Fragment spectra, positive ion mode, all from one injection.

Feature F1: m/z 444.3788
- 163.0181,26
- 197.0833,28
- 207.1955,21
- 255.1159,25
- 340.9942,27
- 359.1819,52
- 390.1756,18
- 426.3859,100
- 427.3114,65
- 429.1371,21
Likely siloxane background ion. A better scan would help confirm this. It comes off at 614 s.

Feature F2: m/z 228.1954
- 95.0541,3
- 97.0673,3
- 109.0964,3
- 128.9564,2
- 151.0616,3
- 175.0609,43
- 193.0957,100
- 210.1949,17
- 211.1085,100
Ion formula probably C13H26NO2+. Much of the strong signal is not assigned to this ion. It comes off at 615 s.

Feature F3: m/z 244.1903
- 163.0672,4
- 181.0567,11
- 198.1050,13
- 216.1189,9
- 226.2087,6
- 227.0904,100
Ion formula C13H26NO3+; adduct and structure open. A better scan would help confirm this. Much of the strong signal is not assigned to this ion. It comes off at 616 s.

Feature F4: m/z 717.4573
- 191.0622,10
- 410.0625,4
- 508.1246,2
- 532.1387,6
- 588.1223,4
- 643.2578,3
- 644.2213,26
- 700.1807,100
Ion formula probably C42H61N4O6+. A better scan would help confirm this. Much of the strong signal is not assigned to this ion. It comes off at 637 s.

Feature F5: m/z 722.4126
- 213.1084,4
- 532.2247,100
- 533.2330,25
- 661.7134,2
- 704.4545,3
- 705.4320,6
Ion formula probably C42H57N3NaO6+. A better scan would help confirm this. It comes off at 638 s.

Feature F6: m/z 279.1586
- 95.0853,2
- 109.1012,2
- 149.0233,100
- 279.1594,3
[M+H]+ of C16H22O4; a weak lead is Dibutyl phthalate, CCCCOC(=O)c1ccccc1C(=O)OCCCC or something close to it. It comes off at 641 s.
Structure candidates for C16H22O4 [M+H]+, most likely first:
Dibutyl phthalate, CCCCOC(=O)c1ccccc1C(=O)OCCCC, p=0.52
Diisobutyl phthalate, CC(C)COC(=O)c1ccccc1C(=O)OCC(C)C, p=0.07
MEHP, CCCCC(CC)COC(=O)c1ccccc1C(=O)O, p=0.05
not listed, p=0.36
Fragment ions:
m/z 279.1594 C16H23O4+ (precursor)
m/z 149.0233 C8H5O3+ loss of C8H18O

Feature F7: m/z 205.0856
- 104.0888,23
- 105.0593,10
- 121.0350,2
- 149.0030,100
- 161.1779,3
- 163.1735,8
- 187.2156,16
Ion formula probably C12H13O3+. A better scan would help confirm this. Much of the strong signal is not assigned to this ion. It comes off at 642 s.

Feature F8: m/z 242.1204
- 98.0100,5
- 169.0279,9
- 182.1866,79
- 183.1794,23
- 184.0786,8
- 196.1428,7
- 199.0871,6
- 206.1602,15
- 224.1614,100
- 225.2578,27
Ion formula probably C12H20NO2S+. A better scan would help confirm this. Much of the strong signal is not assigned to this ion. It comes off at 644 s.

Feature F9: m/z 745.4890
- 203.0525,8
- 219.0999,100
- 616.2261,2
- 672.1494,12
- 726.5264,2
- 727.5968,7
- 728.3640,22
[M+NH4]+ of C44H61N3O6; a weak lead is CC(C)(C)c1cc(O)ccc1Cn1c(=O)n(Cc2cc(C(C)(C)C)c(O)c(C(C)(C)C)c2)c(=O)n(Cc2cc(C(C)(C)C)c(O)c(C(C)(C)C)c2)c1=O or something close to it. This ion alone may not settle the call. It comes off at 658 s.
Fragment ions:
m/z 219.0999 C11H13N3O2+•

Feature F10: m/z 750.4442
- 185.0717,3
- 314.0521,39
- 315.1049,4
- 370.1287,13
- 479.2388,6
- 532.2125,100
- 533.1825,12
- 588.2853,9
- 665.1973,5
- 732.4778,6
Ion formula probably C44H61N3NaO6+. A better scan would help confirm this. Much of the strong signal is not assigned to this ion. It comes off at 661 s.

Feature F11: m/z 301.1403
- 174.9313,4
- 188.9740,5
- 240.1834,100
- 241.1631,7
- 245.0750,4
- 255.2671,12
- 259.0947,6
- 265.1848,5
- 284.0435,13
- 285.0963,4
Ion formula C16H22NaO4+; adduct and structure open. This ion alone may not settle the call. It comes off at 667 s.

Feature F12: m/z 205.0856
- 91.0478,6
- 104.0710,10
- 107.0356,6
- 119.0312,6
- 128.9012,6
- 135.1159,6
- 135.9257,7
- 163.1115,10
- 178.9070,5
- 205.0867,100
Ion formula probably C12H13O3+. A better scan would help confirm this. It comes off at 676 s.

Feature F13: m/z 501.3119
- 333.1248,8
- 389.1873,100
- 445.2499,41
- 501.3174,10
C30H46O4P+; most likely C30H45O4P as [M+H]+. No structure assigned. It comes off at 683 s.
Structure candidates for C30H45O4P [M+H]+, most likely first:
CC1c2cc(C(C)(C)C)cc(C(C)(C)C)c2OP(=O)(O)Oc2c1cc(C(C)(C)C)cc2C(C)(C)C, p=0.22
Cc1c(C(C)(C)C)cc(C(C)(C)C)c2c1-c1c(C)c(C(C)(C)C)cc(C(C)(C)C)c1OP(=O)(O)O2, p=0.06
CC(C)(C)c1cc2c(c(C(C)(C)C)c1)OP(=O)(O)Oc1c(cc(C(C)(C)C)cc1C(C)(C)C)CC2, p=0.04
not listed, p=0.68
Fragment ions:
m/z 501.3174 C30H46O4P+ (precursor)
m/z 445.2499 C26H38O4P+ loss of C4H8
m/z 389.1873 C22H30O4P+ loss of C8H16
m/z 333.1248 C18H22O4P+ loss of C12H24

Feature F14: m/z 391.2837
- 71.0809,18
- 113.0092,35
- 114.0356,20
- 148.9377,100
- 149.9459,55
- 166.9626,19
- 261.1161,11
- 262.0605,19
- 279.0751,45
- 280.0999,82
Ion formula probably C24H39O4+. A better scan would help confirm this. Much of the strong signal is not assigned to this ion. It comes off at 691 s.

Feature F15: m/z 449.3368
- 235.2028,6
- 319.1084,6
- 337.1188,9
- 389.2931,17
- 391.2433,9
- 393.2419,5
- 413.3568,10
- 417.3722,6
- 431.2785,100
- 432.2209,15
Ion formula probably C26H45N2O4+. A better scan would help confirm this. Much of the strong signal is not assigned to this ion. It comes off at 691 s.

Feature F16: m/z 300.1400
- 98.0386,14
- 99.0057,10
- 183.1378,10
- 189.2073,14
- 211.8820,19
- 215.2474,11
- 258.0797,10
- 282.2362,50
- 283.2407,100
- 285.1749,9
Ion formula probably C10H18N7O4+. A better scan would help confirm this. It comes off at 694 s.

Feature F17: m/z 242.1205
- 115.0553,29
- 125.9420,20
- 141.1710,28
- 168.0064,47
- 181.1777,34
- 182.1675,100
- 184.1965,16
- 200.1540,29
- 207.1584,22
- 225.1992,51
Ion formula probably C12H20NO2S+. A better scan would help confirm this. Much of the strong signal is not assigned to this ion. It comes off at 697 s.

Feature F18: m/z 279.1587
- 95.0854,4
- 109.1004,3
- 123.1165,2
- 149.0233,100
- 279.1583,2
[M+H]+ of C16H22O4; a weak lead is Dibutyl phthalate, CCCCOC(=O)c1ccccc1C(=O)OCCCC or something close to it. Class: Benzene and substituted derivatives. It comes off at 699 s.
Structure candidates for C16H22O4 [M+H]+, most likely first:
Dibutyl phthalate, CCCCOC(=O)c1ccccc1C(=O)OCCCC, p=0.52
Diisobutyl phthalate, CC(C)COC(=O)c1ccccc1C(=O)OCC(C)C, p=0.07
MEHP, CCCCC(CC)COC(=O)c1ccccc1C(=O)O, p=0.05
not listed, p=0.36
Fragment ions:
m/z 279.1583 C16H23O4+ (precursor)
m/z 149.0233 C8H5O3+ loss of C8H18O
m/z 95.0854 C7H11+ loss of C9H12O4

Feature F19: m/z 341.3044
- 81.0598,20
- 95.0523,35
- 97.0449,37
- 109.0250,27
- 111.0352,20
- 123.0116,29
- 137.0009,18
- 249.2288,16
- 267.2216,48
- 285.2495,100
Ion formula probably C21H41O3+. A better scan would help confirm this. Much of the strong signal is not assigned to this ion. It comes off at 703 s.

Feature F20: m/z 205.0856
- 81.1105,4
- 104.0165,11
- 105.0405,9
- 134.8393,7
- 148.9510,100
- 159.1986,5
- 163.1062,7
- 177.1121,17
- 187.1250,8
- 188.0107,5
Ion formula probably C12H13O3+. A better scan would help confirm this. Much of the strong signal is not assigned to this ion. It comes off at 704 s.

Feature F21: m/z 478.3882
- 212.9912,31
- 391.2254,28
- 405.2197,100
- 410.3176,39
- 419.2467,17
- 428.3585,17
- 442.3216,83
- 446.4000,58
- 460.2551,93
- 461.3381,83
Ion formula probably C29H52NO4+. Much of the strong signal is not assigned to this ion. It comes off at 707 s.

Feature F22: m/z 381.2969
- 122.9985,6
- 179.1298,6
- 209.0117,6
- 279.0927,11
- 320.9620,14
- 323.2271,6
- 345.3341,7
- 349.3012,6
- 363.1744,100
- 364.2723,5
Ion formula probably C21H42NaO4+. This ion alone may not settle the call. Much of the strong signal is not assigned to this ion. It comes off at 715 s.

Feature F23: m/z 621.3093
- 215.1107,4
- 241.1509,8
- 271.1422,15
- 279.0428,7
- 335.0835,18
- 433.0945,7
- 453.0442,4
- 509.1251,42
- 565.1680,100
Ion formula C33H51O7P2+; adduct and structure open. A better scan would help confirm this. Much of the strong signal is not assigned to this ion. It comes off at 731 s.

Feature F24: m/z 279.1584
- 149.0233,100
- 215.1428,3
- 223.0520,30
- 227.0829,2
[M+H]+ of C16H22O4; a weak lead is Dibutyl phthalate, CCCCOC(=O)c1ccccc1C(=O)OCCCC or something close to it. Class: Benzene and substituted derivatives. It comes off at 731 s.
Structure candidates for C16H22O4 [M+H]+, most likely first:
Dibutyl phthalate, CCCCOC(=O)c1ccccc1C(=O)OCCCC, p=0.52
Diisobutyl phthalate, CC(C)COC(=O)c1ccccc1C(=O)OCC(C)C, p=0.09
Octyl hydrogen phthalate, CCCCCCCCOC(=O)c1ccccc1C(=O)O, p=0.04
not listed, p=0.35
Fragment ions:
m/z 149.0233 C8H5O3+ loss of C8H18O

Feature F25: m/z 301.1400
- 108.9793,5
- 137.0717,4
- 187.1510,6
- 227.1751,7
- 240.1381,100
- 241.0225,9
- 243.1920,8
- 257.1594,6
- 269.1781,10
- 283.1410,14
Ion formula C16H22NaO4+; adduct and structure open. A better scan would help confirm this. It comes off at 732 s.

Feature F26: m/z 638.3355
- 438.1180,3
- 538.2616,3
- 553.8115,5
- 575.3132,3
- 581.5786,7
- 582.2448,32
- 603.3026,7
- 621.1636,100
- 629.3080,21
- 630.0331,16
Ion formula C33H54NO7P2+; adduct and structure open. This ion alone may not settle the call. Much of the strong signal is not assigned to this ion. It comes off at 734 s.

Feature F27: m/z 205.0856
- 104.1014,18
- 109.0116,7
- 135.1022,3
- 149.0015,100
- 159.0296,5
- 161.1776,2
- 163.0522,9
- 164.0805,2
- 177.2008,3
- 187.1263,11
Ion formula probably C12H13O3+. A better scan would help confirm this. Much of the strong signal is not assigned to this ion. It comes off at 742 s.

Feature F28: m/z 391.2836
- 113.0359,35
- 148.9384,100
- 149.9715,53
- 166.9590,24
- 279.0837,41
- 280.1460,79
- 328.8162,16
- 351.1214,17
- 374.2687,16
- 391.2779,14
Ion formula probably C24H39O4+. A better scan would help confirm this. Much of the strong signal is not assigned to this ion. It comes off at 754 s.

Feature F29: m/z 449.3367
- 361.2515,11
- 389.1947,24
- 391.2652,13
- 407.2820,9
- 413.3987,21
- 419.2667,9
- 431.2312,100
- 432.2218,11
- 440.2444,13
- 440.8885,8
Ion formula probably C26H45N2O4+. A better scan would help confirm this. Much of the strong signal is not assigned to this ion. It comes off at 757 s.

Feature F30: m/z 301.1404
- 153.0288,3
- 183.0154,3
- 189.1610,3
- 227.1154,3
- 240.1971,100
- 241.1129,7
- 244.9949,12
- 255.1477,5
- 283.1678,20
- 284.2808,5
Ion formula probably C16H22NaO4+. A better scan would help confirm this. It comes off at 759 s.

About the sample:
Organism or sample type: Homo sapiens
Instrument: LTQ Velos ETD
Clinical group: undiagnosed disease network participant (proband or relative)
Material: blood plasma
Method: LC-MS/MS lipidomics, positive mode
Dataset: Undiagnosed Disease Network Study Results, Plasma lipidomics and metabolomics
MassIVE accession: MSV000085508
